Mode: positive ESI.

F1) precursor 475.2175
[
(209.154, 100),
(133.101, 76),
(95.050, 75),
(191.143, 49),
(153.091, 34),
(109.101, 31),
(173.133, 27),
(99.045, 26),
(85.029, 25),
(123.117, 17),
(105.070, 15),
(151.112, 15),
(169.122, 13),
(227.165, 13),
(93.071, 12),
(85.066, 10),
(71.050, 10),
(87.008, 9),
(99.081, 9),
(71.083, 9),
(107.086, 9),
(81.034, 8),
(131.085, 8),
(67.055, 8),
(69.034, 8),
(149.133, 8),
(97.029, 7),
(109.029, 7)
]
Losses from the precursor: C12H20O10 to 151.112. Ion C22H35O11+, likely [M+H]+ of C22H34O11; structure open. CE 27.5.

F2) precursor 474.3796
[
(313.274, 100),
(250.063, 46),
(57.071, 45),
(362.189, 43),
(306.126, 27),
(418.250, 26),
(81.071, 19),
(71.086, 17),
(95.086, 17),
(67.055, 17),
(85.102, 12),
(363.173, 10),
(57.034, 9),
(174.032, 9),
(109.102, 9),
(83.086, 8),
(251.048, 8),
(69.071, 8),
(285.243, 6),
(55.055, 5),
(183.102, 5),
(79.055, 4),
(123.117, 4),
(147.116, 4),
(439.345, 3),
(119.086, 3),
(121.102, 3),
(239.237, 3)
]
Fragments with one fitting formula: 109.102 C8H13+, 95.086 C7H11+, 85.102 C6H13+, 83.086 C6H11+. No confident formula. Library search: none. CE 27.5.

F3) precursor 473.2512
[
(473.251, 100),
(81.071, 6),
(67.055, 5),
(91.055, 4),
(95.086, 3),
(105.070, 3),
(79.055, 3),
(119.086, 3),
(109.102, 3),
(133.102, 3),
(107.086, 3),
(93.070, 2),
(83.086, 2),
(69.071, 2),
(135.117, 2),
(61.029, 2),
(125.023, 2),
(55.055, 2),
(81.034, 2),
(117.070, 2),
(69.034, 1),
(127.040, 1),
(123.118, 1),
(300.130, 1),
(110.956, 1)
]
Tentative composition C25H38NaO7+. This spectrum alone may not be enough to confirm it. CE 27.5.

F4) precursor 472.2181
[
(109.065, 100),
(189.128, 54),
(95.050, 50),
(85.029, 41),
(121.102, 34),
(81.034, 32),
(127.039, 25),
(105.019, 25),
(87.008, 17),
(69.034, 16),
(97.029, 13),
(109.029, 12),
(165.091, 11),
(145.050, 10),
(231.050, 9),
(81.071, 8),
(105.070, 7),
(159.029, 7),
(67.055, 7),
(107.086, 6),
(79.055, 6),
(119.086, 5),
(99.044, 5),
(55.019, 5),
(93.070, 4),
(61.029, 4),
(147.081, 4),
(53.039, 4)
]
Ion C22H34NO10+, likely [M+NH4]+ of C22H30O10; structure open. CE 27.5.

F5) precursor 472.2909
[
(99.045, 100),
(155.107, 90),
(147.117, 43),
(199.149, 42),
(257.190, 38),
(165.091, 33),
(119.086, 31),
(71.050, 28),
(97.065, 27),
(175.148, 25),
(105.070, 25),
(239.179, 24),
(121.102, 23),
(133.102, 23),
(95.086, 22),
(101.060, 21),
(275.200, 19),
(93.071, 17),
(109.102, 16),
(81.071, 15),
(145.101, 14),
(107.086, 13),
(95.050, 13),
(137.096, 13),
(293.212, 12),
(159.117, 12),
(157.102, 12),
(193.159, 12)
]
Ion C24H42NO8+, likely [M+NH4]+ of C24H38O8; structure open. CE 27.5.

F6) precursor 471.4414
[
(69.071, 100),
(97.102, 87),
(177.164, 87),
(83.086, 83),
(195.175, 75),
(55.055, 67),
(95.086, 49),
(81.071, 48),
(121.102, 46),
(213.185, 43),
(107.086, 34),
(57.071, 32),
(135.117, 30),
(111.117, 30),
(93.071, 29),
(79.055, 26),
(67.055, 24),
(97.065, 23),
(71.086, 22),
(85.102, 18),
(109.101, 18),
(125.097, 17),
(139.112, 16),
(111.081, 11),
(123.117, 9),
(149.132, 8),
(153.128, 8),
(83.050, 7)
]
Fragments with one fitting formula: 121.102 C9H13+, 111.117 C8H15+, 107.086 C8H11+, 97.102 C7H13+, 95.086 C7H11+. No confident formula. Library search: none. CE 27.5.

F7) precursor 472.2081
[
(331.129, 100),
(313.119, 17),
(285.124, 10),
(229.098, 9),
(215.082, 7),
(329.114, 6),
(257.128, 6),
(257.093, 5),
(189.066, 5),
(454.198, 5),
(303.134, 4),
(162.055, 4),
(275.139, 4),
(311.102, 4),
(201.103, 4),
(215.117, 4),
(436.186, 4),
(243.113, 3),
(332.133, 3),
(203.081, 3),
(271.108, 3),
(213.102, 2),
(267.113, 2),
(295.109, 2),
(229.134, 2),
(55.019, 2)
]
Assigned ions: 331.129 C17H19N2O5+, 313.119 C17H17N2O4+. Ion C24H30N3O7+, likely [M+H]+ of C24H29N3O7; structure open. CE 27.5.

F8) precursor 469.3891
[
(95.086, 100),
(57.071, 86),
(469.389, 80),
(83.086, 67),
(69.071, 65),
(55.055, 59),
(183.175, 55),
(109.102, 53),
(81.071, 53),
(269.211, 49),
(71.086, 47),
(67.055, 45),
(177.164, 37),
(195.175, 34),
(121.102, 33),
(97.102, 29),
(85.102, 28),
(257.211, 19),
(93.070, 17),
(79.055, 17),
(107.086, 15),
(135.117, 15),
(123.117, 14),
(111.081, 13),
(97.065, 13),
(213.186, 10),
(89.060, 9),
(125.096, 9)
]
Main product ions: 95.086 C7H11+, 83.086 C6H11+, 57.071 C4H9+. Tentative composition C28H53O5+. CE 27.5.

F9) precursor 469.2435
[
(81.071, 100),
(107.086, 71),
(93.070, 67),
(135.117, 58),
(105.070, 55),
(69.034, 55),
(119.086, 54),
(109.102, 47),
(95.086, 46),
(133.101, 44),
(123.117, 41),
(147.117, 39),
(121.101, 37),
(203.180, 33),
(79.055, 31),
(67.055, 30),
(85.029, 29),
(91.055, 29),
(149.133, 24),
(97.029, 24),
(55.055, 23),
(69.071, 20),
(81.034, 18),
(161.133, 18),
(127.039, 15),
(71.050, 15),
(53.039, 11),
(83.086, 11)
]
Ion C24H37O9+, likely [M+H]+ of C24H36O9; structure open. CE 27.5.

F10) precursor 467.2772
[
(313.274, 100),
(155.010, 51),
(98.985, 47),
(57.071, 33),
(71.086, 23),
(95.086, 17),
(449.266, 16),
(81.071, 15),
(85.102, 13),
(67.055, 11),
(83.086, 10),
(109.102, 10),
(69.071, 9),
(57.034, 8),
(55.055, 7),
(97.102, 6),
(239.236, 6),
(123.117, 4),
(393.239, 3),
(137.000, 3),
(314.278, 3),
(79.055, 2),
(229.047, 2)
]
Tentative composition C22H44O8P+. Class: Glycerophospholipids. CE 27.5.

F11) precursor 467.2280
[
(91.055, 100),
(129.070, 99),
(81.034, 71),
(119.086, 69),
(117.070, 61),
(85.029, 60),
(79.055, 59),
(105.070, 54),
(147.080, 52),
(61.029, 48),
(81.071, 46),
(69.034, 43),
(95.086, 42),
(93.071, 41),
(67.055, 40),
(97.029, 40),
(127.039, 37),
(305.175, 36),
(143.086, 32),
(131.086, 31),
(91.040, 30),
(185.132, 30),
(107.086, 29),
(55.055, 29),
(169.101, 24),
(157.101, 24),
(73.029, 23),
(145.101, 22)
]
Losses from the precursor: C6H10O5 to 305.175. Ion C24H35O9+, likely [M+H]+ of C24H34O9; structure open. CE 27.5.

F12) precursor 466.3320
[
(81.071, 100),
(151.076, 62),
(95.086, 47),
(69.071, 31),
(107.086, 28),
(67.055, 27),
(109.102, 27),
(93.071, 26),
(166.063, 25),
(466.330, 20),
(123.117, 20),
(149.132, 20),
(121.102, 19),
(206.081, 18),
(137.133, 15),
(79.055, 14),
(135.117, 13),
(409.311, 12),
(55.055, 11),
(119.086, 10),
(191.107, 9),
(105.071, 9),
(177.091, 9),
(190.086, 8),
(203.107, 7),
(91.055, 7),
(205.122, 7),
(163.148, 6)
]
Tentative composition C30H44NO3+. CE 27.5.

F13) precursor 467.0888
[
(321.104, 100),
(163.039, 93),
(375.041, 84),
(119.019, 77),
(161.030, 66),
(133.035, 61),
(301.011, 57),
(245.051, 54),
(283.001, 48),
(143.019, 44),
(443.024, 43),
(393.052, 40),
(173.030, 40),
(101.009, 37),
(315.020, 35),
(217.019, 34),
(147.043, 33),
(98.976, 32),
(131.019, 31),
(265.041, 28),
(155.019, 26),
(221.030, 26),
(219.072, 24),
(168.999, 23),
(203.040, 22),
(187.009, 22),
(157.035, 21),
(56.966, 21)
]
Candidate ion formulas, none certain: C21H18F3N2O5S+ 0.62. Top candidate: [M+H]+ of C21H17F3N2O5S. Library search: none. CE 27.5.

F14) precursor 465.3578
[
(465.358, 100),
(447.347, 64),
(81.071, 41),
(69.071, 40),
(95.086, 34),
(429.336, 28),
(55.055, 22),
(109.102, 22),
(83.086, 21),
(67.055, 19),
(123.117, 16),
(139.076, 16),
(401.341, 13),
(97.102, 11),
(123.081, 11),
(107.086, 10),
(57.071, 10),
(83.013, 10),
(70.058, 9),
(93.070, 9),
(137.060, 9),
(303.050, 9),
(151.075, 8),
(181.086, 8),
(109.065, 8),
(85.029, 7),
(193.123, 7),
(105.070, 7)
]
Losses from the precursor: H2O to 447.347. Tentative composition C28H49O5+. CE 27.5.

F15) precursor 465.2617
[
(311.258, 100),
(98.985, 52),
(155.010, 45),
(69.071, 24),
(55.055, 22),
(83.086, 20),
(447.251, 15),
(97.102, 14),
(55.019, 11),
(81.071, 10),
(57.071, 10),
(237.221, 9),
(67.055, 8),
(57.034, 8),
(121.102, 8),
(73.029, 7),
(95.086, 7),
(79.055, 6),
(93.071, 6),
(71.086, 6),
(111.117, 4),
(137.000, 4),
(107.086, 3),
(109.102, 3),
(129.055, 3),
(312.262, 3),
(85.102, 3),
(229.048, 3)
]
A weak lead: LPG 16:1, C22H43O9P, [M+H-H2O]+. CE 27.5.

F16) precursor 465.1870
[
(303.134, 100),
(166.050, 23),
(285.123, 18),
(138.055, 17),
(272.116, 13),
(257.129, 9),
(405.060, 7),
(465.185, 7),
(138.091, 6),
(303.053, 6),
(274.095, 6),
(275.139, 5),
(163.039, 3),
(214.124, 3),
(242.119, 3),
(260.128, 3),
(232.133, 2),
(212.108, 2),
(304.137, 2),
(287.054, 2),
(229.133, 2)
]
Losses from the precursor: C6H10O5 to 303.134, C6H12O6 to 285.123. Fragments with one fitting formula: 166.050 C8H8NO3+, 138.055 C7H8NO2+. No confident formula. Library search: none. CE 27.5.

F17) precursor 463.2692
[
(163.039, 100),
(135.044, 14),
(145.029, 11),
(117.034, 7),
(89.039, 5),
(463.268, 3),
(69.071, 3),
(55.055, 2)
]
Tentative composition C26H39O7+. CE 27.5.

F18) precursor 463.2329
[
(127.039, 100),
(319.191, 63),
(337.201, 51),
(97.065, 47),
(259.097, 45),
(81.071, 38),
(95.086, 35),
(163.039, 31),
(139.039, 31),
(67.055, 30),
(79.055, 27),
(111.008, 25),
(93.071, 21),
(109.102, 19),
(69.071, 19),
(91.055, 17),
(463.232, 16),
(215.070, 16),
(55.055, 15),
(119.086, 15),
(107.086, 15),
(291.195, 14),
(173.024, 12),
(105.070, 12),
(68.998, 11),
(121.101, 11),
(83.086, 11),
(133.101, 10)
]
Fragment formulas: 337.201 C19H29O5+, 319.191 C19H27O4+, 259.097 C15H15O4+, 127.039 C6H7O3+, 97.065 C6H9O+, 81.071 C6H9+. Tentative composition C25H35O8+. CE 27.5.

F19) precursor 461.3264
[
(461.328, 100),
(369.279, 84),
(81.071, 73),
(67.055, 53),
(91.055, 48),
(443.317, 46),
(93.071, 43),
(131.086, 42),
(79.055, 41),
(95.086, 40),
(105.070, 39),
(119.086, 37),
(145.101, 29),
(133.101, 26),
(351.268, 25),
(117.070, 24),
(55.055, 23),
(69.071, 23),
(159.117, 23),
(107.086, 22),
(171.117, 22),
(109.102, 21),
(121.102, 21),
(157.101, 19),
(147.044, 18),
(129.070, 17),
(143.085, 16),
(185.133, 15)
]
Losses from the precursor: H2O to 443.317. Tentative composition C28H45O5+. CE 27.5.

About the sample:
Species named by the depositors: Nephrolepis auriculata
Mass spectrometer: Q Exactive
Dataset: Reference metabolome of Nephrolepis auriculata, several tissues, redundant spectra removed
